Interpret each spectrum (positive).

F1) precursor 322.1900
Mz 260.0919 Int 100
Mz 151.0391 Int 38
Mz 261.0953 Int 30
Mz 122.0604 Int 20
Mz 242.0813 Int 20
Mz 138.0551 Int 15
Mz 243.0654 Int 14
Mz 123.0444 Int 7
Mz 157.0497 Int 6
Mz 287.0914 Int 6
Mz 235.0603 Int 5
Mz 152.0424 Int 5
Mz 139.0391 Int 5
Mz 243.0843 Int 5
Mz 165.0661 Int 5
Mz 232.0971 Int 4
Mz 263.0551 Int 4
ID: Small ions: 122.0604 C7H8NO+. RT 28.4 min.

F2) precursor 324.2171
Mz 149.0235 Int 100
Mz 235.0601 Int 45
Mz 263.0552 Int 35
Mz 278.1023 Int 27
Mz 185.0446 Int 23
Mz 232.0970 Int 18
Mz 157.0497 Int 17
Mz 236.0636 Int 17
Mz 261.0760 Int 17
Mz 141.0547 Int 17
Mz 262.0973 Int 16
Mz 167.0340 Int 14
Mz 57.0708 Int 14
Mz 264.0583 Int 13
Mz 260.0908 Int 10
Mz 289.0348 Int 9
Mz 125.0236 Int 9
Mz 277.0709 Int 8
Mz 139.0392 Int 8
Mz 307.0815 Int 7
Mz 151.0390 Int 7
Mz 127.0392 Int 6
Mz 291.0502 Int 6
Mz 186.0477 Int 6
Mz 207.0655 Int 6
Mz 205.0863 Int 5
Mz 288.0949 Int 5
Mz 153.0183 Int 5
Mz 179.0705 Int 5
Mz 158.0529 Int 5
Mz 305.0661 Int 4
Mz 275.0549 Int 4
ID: [M+NH4]+ of C18H26O4; a weak lead is Dipentyl phthalate, CCCCCOC(=O)c1ccccc1C(=O)OCCCCC or something close to it. Much of the strong signal is not assigned to this ion. RT 28.4 min.

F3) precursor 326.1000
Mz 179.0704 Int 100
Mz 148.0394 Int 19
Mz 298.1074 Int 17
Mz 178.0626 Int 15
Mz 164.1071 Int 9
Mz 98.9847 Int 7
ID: Ranked ion formulas (unconfirmed): C16H17NNaO5+ (score 0.43, explains 73%). Small ions: 164.1071 C10H14NO+, 148.0394 C8H6NO2+. RT 28.4 min.

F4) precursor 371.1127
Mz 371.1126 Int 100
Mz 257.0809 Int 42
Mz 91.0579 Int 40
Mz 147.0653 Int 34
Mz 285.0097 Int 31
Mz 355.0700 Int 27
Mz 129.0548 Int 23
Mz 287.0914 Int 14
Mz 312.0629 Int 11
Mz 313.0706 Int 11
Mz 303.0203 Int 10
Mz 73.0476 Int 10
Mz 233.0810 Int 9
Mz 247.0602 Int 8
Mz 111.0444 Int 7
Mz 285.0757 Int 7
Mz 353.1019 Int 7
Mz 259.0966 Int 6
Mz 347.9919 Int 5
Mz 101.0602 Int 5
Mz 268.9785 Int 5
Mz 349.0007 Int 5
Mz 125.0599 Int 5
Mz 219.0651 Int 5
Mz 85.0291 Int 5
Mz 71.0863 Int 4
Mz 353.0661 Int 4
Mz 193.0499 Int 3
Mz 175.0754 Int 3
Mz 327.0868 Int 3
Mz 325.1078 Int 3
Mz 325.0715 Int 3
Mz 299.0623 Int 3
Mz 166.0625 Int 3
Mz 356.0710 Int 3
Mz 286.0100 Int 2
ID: C20H19O7+; most likely C20H18O7 as [M+H]+. No structure assigned. RT 28.4 min.
Annotated peaks: m/z 371.1126 C20H19O7+ (precursor); m/z 353.1019 C20H17O6+; m/z 327.0868 C18H15O6+; m/z 325.1078 C19H17O5+; m/z 325.0715 C18H13O6+; m/z 313.0706 C17H13O6+; m/z 312.0629 C17H12O6+•; m/z 287.0914 C16H15O5+; m/z 285.0757 C16H13O5+; m/z 259.0966 C15H15O4+; m/z 257.0809 C15H13O4+; m/z 247.0602 C13H11O5+; m/z 233.0810 C13H13O4+; m/z 219.0651 C12H11O4+; m/z 193.0499 C10H9O4+; m/z 175.0754 C11H11O2+; m/z 147.0653 C6H11O4+; m/z 129.0548 C6H9O3+; m/z 125.0599 C7H9O2+; m/z 111.0444 C6H7O2+; m/z 101.0602 C5H9O2+; m/z 85.0291 C4H5O2+; m/z 71.0863 C5H11+

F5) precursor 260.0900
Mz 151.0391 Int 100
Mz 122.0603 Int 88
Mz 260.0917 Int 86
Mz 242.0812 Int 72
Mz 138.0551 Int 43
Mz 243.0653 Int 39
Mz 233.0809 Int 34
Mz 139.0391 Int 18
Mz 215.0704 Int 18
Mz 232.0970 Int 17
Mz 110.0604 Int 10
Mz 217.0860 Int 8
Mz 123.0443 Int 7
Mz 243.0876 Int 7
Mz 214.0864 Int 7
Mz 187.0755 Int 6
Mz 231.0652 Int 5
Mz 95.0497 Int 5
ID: Neutral losses: NH3 to 243.0653, H2O to 242.0812, HCN to 233.0809. Small ions: 139.0391 C7H7O3+, 138.0551 C7H8NO2+, 123.0443 C7H7O2+, 122.0603 C7H8NO+, 110.0604 C6H8NO+. RT 28.4 min.

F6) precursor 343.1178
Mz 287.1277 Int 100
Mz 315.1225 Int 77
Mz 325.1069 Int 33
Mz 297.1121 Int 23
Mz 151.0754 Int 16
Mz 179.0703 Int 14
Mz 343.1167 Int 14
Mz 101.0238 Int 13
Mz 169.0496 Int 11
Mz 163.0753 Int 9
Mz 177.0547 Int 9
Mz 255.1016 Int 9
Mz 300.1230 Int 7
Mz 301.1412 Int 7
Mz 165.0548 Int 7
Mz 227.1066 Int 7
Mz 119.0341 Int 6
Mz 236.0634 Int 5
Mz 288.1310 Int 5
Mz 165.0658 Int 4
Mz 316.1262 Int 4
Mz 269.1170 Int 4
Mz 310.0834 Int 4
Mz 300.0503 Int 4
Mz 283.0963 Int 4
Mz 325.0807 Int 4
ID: C19H19O6+; most likely C19H18O6 as [M+H]+. No structure assigned. RT 28.6 min.

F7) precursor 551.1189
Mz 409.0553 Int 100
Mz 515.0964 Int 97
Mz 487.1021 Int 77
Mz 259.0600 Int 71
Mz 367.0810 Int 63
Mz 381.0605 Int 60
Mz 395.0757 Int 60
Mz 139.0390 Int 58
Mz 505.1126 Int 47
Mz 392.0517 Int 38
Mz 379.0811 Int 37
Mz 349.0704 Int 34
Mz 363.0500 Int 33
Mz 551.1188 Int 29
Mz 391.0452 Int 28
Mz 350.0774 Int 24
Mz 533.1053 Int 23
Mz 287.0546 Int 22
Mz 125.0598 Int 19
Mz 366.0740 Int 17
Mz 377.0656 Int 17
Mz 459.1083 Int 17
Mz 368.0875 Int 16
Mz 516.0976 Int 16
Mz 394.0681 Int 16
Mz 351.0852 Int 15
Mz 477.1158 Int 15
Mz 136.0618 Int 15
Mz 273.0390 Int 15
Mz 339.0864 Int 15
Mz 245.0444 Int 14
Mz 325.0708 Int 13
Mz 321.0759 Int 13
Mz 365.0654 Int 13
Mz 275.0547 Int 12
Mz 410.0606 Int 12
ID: Ion formula probably C28H23O12+. RT 28.6 min.

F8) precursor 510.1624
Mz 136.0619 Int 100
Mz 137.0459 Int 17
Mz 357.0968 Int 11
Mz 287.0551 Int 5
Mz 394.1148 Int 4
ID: Ranked ion formulas (unconfirmed): C24H24N5O8+ (score 0.14, explains 97%). Small ions: 137.0459 C5H5N4O+, 136.0619 C5H6N5+. RT 28.7 min.

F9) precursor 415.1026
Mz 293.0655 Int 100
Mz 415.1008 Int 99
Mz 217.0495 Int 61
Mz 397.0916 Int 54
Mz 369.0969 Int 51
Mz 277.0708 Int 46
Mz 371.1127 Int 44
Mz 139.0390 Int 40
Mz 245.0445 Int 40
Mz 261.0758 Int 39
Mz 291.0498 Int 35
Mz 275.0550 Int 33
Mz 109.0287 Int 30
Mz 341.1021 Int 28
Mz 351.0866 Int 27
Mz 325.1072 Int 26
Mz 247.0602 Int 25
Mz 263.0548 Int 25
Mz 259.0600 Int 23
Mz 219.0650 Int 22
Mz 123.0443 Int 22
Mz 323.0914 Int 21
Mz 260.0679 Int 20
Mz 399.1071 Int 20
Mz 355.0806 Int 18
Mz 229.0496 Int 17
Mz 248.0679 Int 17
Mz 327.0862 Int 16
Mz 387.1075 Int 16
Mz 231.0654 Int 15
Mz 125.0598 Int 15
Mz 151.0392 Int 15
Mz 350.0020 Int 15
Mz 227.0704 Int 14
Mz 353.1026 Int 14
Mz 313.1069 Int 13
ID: Neutral losses: CO2 to 371.1127, CH2O2 + H2O to 351.0866, C2H2O3 to 341.1021. Small ions: 139.0390 C7H7O3+, 125.0598 C7H9O2+, 123.0443 C7H7O2+, 109.0287 C6H5O2+. RT 28.9 min.

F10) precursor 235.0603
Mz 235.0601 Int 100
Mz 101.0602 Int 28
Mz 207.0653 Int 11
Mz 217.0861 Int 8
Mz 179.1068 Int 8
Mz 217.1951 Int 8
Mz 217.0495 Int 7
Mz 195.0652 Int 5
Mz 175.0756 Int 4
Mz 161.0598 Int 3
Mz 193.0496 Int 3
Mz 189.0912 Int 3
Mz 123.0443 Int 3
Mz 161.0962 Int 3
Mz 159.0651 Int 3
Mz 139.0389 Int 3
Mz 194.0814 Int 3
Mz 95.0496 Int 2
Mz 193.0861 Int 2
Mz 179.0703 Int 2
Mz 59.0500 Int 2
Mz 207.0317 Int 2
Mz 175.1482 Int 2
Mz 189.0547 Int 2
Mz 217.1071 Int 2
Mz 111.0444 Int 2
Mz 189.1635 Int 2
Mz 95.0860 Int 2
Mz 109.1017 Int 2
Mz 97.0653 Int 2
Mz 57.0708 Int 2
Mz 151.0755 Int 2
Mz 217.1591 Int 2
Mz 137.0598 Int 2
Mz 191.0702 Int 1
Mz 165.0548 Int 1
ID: The ion is C12H11O5+. RT 28.9 min.

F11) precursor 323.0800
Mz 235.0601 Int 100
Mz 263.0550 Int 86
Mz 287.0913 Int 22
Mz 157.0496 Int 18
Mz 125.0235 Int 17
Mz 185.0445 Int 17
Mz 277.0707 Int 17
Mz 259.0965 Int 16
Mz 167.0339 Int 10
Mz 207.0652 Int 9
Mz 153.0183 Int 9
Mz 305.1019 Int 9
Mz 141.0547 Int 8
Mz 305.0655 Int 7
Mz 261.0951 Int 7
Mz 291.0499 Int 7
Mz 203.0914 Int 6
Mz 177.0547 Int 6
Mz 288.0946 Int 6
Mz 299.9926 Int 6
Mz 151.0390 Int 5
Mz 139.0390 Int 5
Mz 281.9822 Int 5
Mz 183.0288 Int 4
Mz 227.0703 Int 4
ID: Small ions: 151.0390 C8H7O3+, 141.0547 C7H9O3+, 125.0235 C6H5O3+. RT 29.0 min.

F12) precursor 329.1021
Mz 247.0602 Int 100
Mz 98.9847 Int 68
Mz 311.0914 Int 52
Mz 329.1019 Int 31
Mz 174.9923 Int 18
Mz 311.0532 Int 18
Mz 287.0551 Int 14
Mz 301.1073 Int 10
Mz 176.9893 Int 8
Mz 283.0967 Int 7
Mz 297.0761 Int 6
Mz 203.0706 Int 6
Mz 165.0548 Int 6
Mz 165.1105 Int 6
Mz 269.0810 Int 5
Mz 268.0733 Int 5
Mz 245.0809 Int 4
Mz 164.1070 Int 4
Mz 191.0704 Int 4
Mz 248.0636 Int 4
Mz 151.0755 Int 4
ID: C18H17O6+; most likely C18H16O6 as [M+H]+. No structure assigned. RT 29.1 min.
Annotated peaks: m/z 329.1019 C18H17O6+ (precursor); m/z 311.0914 C18H15O5+; m/z 301.1073 C17H17O5+; m/z 297.0761 C17H13O5+; m/z 287.0551 C15H11O6+; m/z 283.0967 C17H15O4+; m/z 269.0810 C16H13O4+; m/z 247.0602 C13H11O5+; m/z 245.0809 C14H13O4+; m/z 203.0706 C12H11O3+; m/z 191.0704 C11H11O3+; m/z 165.0548 C9H9O3+; m/z 151.0755 C9H11O2+

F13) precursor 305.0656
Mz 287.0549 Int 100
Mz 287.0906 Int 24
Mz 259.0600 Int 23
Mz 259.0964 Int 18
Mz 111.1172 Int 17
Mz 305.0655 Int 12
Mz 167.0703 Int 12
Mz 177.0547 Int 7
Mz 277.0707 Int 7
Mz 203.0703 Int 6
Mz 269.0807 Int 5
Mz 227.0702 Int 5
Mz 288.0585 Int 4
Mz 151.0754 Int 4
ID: C15H13O7+; most likely C15H12O7 as [M+H]+. No structure assigned. RT 29.2 min.

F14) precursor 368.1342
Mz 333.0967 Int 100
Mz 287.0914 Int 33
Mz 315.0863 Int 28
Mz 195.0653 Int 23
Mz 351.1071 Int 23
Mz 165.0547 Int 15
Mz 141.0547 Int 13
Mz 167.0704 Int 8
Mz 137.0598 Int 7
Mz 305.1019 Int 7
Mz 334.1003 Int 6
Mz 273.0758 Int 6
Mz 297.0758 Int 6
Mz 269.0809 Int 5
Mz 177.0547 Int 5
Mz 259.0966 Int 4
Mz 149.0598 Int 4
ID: C17H22NO8+; most likely C17H18O8 as [M+NH4]+. No structure assigned. RT 29.2 min.

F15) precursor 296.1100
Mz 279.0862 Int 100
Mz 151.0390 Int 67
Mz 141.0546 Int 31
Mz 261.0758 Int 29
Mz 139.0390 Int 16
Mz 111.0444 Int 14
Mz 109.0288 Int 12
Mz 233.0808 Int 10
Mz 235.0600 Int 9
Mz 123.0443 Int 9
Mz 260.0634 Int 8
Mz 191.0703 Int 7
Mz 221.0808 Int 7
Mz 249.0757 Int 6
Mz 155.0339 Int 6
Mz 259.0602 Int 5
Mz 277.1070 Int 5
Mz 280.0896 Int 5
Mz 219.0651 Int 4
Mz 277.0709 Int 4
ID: Small ions: 139.0390 C7H7O3+, 123.0443 C7H7O2+, 111.0444 C6H7O2+, 109.0288 C6H5O2+. RT 29.3 min.

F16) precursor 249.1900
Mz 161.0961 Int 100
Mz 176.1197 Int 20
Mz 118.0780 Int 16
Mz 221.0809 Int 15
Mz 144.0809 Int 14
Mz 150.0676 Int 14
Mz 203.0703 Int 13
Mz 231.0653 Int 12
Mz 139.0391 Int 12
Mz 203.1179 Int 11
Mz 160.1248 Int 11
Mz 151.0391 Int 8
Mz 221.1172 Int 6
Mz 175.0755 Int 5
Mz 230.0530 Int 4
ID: No annotation. RT 29.3 min.

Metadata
Source: Aspergillus nidulans
Mass spectrometer: Q Exactive
Preparation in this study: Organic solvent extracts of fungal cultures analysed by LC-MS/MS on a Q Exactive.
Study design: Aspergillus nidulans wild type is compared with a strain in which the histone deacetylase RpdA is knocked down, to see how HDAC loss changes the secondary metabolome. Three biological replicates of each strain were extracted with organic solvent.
Sample: strain: FGSC A4; extract: organic solvent extract; genotype: rpdA knockdown
Data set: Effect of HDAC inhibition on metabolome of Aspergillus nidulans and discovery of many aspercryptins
